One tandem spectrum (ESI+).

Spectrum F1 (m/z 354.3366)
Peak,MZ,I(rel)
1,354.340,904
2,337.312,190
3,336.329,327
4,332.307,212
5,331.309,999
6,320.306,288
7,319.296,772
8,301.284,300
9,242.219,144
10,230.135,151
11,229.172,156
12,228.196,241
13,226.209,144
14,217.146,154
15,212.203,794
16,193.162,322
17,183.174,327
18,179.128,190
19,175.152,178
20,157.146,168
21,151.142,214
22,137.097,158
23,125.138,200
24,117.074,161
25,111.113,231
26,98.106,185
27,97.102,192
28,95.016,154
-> Ion formula probably C22H44NO2+. Some main peaks are unassigned, so the spectrum may be mixed. It comes off at 445 s.

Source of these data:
Organism or sample type: Staphylococcus haemolyticus
Instrument: maXis
Material: bacterial culture supernatant extract
Extract: methanol
Medium: Tryptic Soy Broth
Setting: healthy human skin isolate
Project: Staphylococcus healthy skin isolates
